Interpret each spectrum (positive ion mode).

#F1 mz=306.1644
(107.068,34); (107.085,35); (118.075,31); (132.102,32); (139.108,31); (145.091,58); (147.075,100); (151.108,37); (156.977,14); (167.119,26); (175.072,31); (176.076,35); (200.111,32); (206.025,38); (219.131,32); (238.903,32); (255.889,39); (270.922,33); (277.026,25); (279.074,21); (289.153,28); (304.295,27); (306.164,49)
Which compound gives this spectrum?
Tentative composition C12H24N3O6+. This scan alone may not settle the call. Much of the strong signal is not assigned to this ion. RT = 1.1 min

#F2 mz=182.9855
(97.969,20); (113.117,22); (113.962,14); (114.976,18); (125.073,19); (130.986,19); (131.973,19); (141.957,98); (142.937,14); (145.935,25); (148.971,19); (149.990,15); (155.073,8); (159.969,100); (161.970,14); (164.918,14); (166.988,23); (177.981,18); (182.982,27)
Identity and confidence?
Reads as inorganic or metal-containing ion. This scan alone may not settle the call. RT = 1.0 min

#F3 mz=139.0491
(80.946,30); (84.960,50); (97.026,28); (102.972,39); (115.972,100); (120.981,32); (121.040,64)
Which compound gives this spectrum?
Ion formula C6H7N2O2+; adduct and structure open. This scan alone may not settle the call. Much of the strong signal is not assigned to this ion. RT = 1.1 min

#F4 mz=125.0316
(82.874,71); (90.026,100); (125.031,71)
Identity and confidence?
Tentative composition C3H6N2NaO2+. This ion alone may not settle the call. RT = 1.3 min

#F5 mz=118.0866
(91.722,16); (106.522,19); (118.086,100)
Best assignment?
Tentative composition C5H12NO2+. This scan alone may not settle the call. RT = 0.9 min

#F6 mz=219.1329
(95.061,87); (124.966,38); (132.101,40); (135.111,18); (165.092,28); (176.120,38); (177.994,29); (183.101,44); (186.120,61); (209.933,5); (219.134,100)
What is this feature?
Ion formula C9H19N2O4+; adduct and structure open. This scan alone may not settle the call. RT = 0.8 min

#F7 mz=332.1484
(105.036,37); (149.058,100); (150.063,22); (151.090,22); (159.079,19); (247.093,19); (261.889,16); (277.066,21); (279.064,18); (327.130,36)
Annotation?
Tentative composition C18H22NO5+. This scan alone may not settle the call. Much of the strong signal is not assigned to this ion. RT = 1.2 min

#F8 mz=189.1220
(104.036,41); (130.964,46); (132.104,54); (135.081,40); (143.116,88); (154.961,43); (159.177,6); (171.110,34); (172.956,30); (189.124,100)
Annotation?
Ion formula C8H17N2O3+; adduct and structure open. This scan alone may not settle the call. RT = 0.8 min

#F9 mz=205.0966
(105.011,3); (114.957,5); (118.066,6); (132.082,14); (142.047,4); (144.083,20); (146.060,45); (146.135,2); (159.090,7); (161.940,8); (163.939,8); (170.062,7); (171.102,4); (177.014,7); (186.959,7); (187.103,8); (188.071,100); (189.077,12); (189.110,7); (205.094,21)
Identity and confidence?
C11H13N2O2+; most likely C11H12N2O2 as [M+H]+. No structure assigned. This scan alone may not settle the call. RT = 1.1 min.
Annotated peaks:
- 188.071 C11H10NO2+ (loss of NH3)
- 159.090 C10H11N2+ (loss of CH2O2)
- 146.060 C9H8NO+ (loss of C2H5NO)
- 132.082 C9H10N+ (loss of C2H3NO2)
- 118.066 C8H8N+ (loss of C3H5NO2)
Chance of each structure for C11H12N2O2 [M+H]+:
- Tryptophan, NC(Cc1c[nH]c2ccccc12)C(=O)O: 0.25
- 2-(2-aminoethyl)-1H-indole-4-carboxylic acid, NCCc1cc2c(C(=O)O)cccc2[nH]1: 0.03
- none of these: 0.72

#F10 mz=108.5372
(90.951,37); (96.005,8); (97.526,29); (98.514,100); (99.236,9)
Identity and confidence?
Reads as inorganic or metal-containing ion. This scan alone may not settle the call. RT = 1.2 min

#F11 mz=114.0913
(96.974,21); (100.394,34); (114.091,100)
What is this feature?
Tentative composition C6H12NO+. This scan alone may not settle the call. RT = 1.0 min

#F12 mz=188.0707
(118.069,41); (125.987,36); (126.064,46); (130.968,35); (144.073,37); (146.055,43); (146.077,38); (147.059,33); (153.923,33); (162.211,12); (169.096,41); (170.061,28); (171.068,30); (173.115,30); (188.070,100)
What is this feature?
Tentative composition C11H10NO2+. Much of the strong signal is not assigned to this ion. RT = 1.1 min

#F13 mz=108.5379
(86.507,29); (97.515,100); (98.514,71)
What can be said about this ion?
Reads as inorganic or metal-containing ion. This scan alone may not settle the call. RT = 1.2 min

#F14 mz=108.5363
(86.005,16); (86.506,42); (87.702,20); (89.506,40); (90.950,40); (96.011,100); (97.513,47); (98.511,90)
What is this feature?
Reads as inorganic or metal-containing ion. This scan alone may not settle the call. RT = 1.2 min

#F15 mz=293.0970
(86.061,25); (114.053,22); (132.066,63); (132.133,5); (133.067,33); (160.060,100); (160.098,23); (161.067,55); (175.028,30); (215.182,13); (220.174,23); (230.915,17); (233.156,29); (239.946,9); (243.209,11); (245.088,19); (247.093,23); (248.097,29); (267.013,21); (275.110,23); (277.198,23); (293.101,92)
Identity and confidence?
Mass differences fit CH2O2 to 247.093. Small ions: 132.066 C5H10NO3+, 86.061 C4H8NO+. No formula scored well. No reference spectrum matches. RT = 0.8 min

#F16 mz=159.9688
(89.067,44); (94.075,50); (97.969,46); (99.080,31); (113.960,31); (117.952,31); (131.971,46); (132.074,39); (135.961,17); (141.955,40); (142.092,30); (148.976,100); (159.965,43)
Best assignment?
Tentative composition C4H2NO4S+. This scan alone may not settle the call. Much of the strong signal is not assigned to this ion. RT = 1.2 min

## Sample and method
Organism: Homo sapiens
Acquired on: maXis
This injection: treatment: common beauty products applied; clinical group: healthy; time: week 6.5; method: C18 positive ESI, maXis Q-TOF; material: skin swab, Arm
Data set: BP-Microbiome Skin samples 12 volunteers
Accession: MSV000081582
